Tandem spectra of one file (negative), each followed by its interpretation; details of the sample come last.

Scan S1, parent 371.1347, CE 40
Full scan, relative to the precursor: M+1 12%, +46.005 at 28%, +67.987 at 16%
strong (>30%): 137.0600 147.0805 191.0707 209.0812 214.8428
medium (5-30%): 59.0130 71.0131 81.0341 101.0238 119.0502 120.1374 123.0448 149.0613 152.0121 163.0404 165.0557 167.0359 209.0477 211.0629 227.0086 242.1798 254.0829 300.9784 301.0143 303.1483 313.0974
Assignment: Mass differences fit C6H10O5 to 209.0812, C6H12O6 to 191.0707. tR 5.2 min.

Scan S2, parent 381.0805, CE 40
strong (>30%): 57.0333 [C3H5O-] 59.0126 [C2H3O2-] 71.0127 [C3H3O2-] 85.0283 [C4H5O2-] 99.0441 [C5H7O2-] 101.0232 [C4H5O3-] 113.0233 [C5H5O3-] 219.1231 237.0982 313.0928 351.2029
medium (5-30%): 55.0180 [C3H3O-] 73.0282 [C3H5O2-] 83.0132 [C4H3O2-] 87.0079 [C3H3O3-] 89.0232 [C3H5O3-] 96.9598 119.0353 125.0245 [C6H5O3-] 125.0716 131.0718 143.0353 143.1081 146.0827 147.0857 155.1187 161.0444 [C6H9O5-] 197.1314 201.1143 214.8227 214.8627 269.1066 269.1619 279.1125 335.0817 363.2059
Assignment: Ion formula probably C15H18NaO10-. This ion alone may not settle the call. The spectrum may be mixed. tR 5.2 min.

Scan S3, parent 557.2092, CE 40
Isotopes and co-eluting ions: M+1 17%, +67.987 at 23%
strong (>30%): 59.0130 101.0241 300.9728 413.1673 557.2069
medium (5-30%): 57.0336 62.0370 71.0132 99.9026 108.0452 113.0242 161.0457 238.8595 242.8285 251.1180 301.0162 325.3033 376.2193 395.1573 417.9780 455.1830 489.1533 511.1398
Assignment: Ion formula C22H37O16-; adduct and structure open. This scan alone may not settle the call. tR 5.2 min.

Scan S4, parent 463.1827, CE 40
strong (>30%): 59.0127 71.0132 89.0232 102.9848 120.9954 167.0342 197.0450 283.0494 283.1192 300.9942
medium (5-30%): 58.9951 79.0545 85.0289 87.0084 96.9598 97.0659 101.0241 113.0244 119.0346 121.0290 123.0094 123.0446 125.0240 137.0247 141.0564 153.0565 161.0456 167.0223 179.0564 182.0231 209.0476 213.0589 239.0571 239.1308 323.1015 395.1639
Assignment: Ion formula probably C20H31O12-. The spectrum may be mixed. tR 5.2 min.

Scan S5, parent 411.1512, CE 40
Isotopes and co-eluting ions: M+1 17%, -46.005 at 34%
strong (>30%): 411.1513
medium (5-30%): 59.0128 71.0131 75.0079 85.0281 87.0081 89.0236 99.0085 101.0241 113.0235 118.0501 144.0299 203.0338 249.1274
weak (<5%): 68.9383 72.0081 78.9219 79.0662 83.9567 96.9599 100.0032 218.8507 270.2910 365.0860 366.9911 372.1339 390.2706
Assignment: Not annotated. tR 5.2 min.

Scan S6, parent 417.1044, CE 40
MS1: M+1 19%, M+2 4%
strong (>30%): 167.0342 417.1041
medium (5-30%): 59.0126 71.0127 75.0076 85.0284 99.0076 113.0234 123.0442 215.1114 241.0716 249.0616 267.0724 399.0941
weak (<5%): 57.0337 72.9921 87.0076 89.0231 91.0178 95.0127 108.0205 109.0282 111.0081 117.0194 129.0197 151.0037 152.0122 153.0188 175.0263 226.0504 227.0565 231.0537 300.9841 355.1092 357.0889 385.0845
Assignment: Mass differences fit C6H8O6 to 241.0716. tR 5.2 min.

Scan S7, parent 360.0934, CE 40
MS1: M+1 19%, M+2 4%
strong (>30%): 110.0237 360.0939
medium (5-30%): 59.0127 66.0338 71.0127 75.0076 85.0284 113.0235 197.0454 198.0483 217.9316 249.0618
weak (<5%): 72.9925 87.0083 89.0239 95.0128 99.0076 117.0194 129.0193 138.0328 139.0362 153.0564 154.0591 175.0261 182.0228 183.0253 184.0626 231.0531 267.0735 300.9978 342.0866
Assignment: Not annotated. tR 5.2 min.

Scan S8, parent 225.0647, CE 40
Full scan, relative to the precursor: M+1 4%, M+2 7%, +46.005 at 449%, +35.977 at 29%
strong (>30%): 130.0652 [C9H8N- from *Cc1c[nH]c2ccccc12] 225.0639 [C11H10N2NaO2- (precursor)]
medium (5-30%): 157.0762 [C10H9N2- from *C(N)Cc1c[nH]c2ccccc12] 215.0161
weak (<5%): 59.0130 68.9948 89.0238 90.9996 92.9945 [C3H2NaO2-] 96.9597 111.0052 113.0604 117.0155 120.9907 128.9956 129.0574 [C9H7N-•] 130.9928 137.0217 140.9973 142.9934 156.9916 157.0516 161.0033 161.0471 [C9H7NO2-•] 165.0184 166.0266 [C9H5NNaO- loss of C2H5NO] 176.9983 179.0576 180.0425 [C10H7NNaO- loss of CH3NO] 181.0109 181.0512 195.0316 195.0658 204.9937 207.0279 210.0551
Assignment: Likely Tryptophan, NC(Cc1c[nH]c2ccccc12)C(=O)O (C11H12N2O2, [M+Na-2H]-). Class: Indoles and derivatives. This ion alone may not settle the call. tR 5.2 min.

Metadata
Source: Triticum aestivum
MS platform: Thermo Q Exactive HF-X Orbitrap
Material: grain
Extract: 80% methanol
Method: negative polarity, C18
Strain: Zhoumai 22
Run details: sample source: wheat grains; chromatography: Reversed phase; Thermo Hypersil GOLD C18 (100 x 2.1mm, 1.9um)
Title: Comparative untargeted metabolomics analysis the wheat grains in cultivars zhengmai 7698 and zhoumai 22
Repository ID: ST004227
